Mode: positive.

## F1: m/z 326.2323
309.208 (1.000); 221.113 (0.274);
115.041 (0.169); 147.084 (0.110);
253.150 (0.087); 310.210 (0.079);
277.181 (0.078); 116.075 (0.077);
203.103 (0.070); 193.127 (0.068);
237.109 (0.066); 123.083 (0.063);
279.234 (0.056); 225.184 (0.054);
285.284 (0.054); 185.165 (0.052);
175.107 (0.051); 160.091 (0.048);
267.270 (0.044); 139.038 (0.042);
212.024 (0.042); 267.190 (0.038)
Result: Best ion formula, uncertain: C18H32NO4+. This scan alone may not settle the call. Estimated probability 0.79. Elutes at 356 s.
Annotated peaks: 139.038 C7H7O3+ (loss of C11H25NO) | 225.184 C14H25O2+ (loss of C4H7NO2) | 277.181 C17H25O3+ (loss of CH7NO) | 309.208 C18H29O4+ (loss of NH3)

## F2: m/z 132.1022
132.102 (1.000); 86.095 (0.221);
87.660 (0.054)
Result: Likely formula C6H13NO2 ([M+H]+, ion C6H14NO2+). Class: Carboxylic acids and derivatives. This scan alone may not settle the call. Estimated probability 0.92. Elutes at 319 s.
Candidates for C6H13NO2 [M+H]+, with the chance of each: Leucine, CC(C)CC(N)C(=O)O (45%) | Isoleucine, CCC(C)C(N)C(=O)O (7%) | something else (48%)
Annotated peaks: 86.095 C5H12N+ (loss of CH2O2) | 132.102 C6H14NO2+ precursor

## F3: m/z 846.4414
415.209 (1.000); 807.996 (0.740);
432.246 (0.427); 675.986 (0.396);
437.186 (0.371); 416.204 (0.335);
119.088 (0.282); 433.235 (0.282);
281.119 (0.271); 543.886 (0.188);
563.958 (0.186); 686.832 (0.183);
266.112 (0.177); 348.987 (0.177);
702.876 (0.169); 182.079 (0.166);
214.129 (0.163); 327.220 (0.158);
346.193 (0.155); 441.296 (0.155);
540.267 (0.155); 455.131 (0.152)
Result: Best ion formula, uncertain: C48H64NO12+. Another ion of the same compound would help confirm this. Estimated probability 0.77. Elutes at 314 s.
Annotated peaks: 182.079 C9H12NO3+ | 281.119 C18H17O3+ | 432.246 C17H38NO11+ | 433.235 C28H33O4+ | 437.186 C33H25O+ | 441.296 C28H41O4+

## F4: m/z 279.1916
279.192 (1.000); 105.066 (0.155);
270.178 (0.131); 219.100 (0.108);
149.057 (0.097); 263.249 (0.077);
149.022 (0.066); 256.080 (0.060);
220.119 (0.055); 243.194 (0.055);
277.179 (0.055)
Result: Best ion formula, uncertain: C15H28NaO3+. Another ion of the same compound would help confirm this. Elutes at 331 s.

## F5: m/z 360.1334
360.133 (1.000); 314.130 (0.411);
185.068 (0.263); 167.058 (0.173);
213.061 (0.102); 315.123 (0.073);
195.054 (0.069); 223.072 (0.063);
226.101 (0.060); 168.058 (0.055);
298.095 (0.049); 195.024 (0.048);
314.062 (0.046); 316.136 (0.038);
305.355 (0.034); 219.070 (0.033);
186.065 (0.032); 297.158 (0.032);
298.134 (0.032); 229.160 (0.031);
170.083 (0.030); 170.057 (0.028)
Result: Best ion formula, uncertain: C21H18N3O3+. Estimated probability 0.59. Elutes at 315 s.
Annotated peaks: 170.057 C6H8N3O3+ (loss of C15H10) | 185.068 C11H9N2O+ (loss of C10H9NO2) | 186.065 C10H8N3O+ (loss of C11H10O2) | 195.054 C12H7N2O+ (loss of C9H11NO2) | 298.095 C19H12N3O+ (loss of C2H6O2) | 298.134 C20H16N3+ (loss of CH2O3) | 314.130 C20H16N3O+ (loss of CH2O2) | 360.133 C21H18N3O3+ precursor

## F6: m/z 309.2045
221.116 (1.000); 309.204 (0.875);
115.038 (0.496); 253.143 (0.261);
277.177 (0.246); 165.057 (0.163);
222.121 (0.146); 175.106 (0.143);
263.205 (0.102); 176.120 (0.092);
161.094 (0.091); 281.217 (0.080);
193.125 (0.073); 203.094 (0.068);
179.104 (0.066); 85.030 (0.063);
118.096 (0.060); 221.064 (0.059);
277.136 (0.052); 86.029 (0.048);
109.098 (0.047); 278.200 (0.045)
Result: Best ion formula, uncertain: C18H29O4+. Estimated probability 0.57. Elutes at 355 s.
Annotated peaks: 85.030 C4H5O2+ | 115.038 C5H7O3+ (loss of C13H22O) | 221.116 C13H17O3+ (loss of C5H12O) | 253.143 C14H21O4+ (loss of C4H8) | 277.177 C17H25O3+ (loss of CH4O) | 309.204 C18H29O4+ precursor

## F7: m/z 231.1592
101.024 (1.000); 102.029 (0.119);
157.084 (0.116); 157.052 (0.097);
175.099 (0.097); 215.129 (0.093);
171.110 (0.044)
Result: Likely Dibutyl succinate, CCCCOC(=O)CCC(=O)OCCCC (C12H22O4, [M+H]+). Class: Fatty Acyls. Estimated probability 0.81. Elutes at 342 s.
Candidates for C12H22O4 [M+H]+, with the chance of each: Dibutyl succinate, CCCCOC(=O)CCC(=O)OCCCC (81%) | something else (19%)
Annotated peaks: 101.024 C4H5O3+ (loss of C8H18O) | 157.084 C8H13O3+ (piece *C(=O)CCC(=O)OCCCC) | 215.129 C11H19O4+ (loss of CH4)

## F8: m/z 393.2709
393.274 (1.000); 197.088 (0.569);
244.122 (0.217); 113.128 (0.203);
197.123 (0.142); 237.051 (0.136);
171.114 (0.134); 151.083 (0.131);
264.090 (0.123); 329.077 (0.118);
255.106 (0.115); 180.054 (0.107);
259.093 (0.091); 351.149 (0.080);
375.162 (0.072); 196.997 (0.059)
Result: The ion is C20H38N2NaO4+. Another ion of the same compound would help confirm this. Elutes at 323 s.

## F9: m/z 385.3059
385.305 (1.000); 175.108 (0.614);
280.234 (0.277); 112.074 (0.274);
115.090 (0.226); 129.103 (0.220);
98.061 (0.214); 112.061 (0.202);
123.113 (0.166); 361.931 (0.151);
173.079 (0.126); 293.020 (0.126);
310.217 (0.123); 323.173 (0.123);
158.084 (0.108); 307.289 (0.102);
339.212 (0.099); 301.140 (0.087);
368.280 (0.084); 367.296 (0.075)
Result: Best ion formula, uncertain: C21H41N2O4+. Estimated probability 0.80. Elutes at 347 s.
Candidates for C21H40N2O4 [M+H]+, with the chance of each: ethyl (2S)-5-amino-5-oxo-2-(tetradecanoylamino)pentanoate, CCCCCCCCCCCCCC(=O)NC(CCC(N)=O)C(=O)OCC (11%) | something else (89%)
Annotated peaks: 98.061 C5H8NO+ | 112.074 C6H10NO+ | 129.103 C6H13N2O+ | 173.079 C8H13O4+ | 175.108 C7H15N2O3+ | 367.296 C21H39N2O3+ (loss of H2O) | 368.280 C21H38NO4+ (loss of NH3) | 385.305 C21H41N2O4+ precursor

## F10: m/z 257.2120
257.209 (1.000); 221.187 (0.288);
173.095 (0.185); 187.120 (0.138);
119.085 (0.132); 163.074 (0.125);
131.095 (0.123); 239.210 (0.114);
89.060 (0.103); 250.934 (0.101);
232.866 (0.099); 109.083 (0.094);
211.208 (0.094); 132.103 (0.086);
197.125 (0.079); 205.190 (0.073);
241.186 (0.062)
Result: Best ion formula, uncertain: C15H29O3+. This scan alone may not settle the call. Elutes at 332 s.

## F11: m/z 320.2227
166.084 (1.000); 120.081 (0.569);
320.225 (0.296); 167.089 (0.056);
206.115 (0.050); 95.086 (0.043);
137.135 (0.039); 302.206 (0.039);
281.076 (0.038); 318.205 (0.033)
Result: Likely Phe-C10:0, CCCCCCCCCC(=O)NC(Cc1ccccc1)C(=O)O (C19H29NO3, [M+H]+). Class: Carboxylic acids and derivatives. Estimated probability 0.76. Elutes at 344 s.
Candidates for C19H29NO3 [M+H]+, with the chance of each: Phe-C10:0, CCCCCCCCCC(=O)NC(Cc1ccccc1)C(=O)O (76%) | something else (24%)
Annotated peaks: 95.086 C7H11+ | 120.081 C8H10N+ phenylalanine immonium | 166.084 C9H12NO2+ (piece *NC(Cc1ccccc1)C(=O)O) | 206.115 C12H16NO2+ (loss of C7H14O) | 320.225 C19H30NO3+ precursor

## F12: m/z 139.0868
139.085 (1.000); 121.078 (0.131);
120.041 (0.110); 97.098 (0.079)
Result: The ion is C7H11N2O+. This scan alone may not settle the call. Elutes at 357 s.

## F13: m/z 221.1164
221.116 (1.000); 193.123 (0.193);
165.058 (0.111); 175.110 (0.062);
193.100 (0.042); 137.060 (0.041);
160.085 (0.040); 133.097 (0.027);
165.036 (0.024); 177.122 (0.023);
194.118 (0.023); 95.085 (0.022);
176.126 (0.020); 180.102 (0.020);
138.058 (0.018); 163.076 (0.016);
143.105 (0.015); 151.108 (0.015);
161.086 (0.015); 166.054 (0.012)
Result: The ion is C13H17O3+. This scan alone may not settle the call. Elutes at 345 s.

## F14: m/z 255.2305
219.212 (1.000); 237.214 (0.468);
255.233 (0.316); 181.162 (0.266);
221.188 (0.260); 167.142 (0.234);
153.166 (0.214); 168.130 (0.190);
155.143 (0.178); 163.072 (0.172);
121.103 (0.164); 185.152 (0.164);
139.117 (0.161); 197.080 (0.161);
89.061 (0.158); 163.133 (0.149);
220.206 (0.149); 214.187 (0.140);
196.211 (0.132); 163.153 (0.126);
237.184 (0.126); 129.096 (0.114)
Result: The ion is C16H31O2+. This scan alone may not settle the call. Elutes at 346 s.

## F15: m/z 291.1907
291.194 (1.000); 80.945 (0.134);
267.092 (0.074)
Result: Best ion formula, uncertain: C16H28NaO3+. Another ion of the same compound would help confirm this. Elutes at 334 s.

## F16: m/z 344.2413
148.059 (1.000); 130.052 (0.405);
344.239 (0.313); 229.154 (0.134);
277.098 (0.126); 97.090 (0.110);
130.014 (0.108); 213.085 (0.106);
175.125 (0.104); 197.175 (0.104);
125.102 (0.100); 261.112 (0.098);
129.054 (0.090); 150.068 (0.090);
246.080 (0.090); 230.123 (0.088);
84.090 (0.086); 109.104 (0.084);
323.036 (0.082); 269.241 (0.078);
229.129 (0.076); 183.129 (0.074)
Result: Likely formula C18H33NO5 ([M+H]+, ion C18H34NO5+). Estimated probability 0.76. Elutes at 328 s.
Annotated peaks: 129.054 C6H9O3+ | 130.014 C4H4NO4+ | 148.059 C5H10NO4+ (loss of C13H24O) | 344.239 C18H34NO5+ precursor

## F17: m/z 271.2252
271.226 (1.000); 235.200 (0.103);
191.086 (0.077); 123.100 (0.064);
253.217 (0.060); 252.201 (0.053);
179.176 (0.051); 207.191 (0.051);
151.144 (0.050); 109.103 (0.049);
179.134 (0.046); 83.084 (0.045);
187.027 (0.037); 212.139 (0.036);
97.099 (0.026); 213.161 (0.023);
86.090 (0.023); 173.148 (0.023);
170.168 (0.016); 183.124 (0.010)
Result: Best ion formula, uncertain: C16H31O3+. This scan alone may not settle the call. Elutes at 352 s.

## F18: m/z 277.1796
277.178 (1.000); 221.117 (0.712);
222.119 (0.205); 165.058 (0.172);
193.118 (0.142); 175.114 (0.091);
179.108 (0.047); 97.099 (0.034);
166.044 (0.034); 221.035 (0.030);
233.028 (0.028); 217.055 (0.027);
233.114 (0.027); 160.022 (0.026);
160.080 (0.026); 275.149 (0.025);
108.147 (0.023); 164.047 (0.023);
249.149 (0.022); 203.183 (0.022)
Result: Best ion formula, uncertain: C17H25O3+. Estimated probability 0.87. Elutes at 345 s.
Annotated peaks: 179.108 C11H15O2+ (loss of C6H10O) | 221.117 C13H17O3+ (loss of C4H8) | 277.178 C17H25O3+ precursor

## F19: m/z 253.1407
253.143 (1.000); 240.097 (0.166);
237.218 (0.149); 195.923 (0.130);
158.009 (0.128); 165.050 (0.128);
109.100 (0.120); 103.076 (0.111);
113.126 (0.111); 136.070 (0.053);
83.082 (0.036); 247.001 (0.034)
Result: Best ion formula, uncertain: C14H21O4+. This scan alone may not settle the call. Elutes at 343 s.

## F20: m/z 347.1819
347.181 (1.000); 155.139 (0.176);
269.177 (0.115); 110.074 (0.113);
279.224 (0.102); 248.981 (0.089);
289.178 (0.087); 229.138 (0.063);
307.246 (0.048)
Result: The ion is C18H28NaO5+. Another ion of the same compound would help confirm this. Elutes at 339 s.

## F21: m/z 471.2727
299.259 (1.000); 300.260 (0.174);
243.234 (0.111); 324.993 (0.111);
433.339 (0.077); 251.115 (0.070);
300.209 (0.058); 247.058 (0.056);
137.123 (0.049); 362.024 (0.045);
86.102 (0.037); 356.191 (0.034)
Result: Likely the lipid LPG 15:0 (C21H43O9P, [M+H]+). Estimated probability 0.83. Elutes at 328 s.
Annotated peaks: 243.234 C15H31O2+ | 299.259 C18H35O3+ (loss of C3H9O6P)

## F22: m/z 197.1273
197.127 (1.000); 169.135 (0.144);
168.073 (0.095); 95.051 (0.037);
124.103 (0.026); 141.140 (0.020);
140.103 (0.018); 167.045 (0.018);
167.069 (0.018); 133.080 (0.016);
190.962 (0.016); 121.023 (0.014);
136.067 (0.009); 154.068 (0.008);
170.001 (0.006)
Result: Best ion formula, uncertain: C10H17N2O2+. This scan alone may not settle the call. Elutes at 317 s.

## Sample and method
Organism or sample type: Staphylococcus epidermidis
Instrument: maXis
Study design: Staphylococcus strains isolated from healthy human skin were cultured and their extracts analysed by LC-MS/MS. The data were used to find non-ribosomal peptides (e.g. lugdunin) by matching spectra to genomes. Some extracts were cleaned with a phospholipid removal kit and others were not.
Sample metadata: setting: healthy human skin isolate; material: bacterial culture supernatant extract; medium: Tryptic Soy Broth; extract: methanol
Dataset: Staphylococcus healthy skin isolates
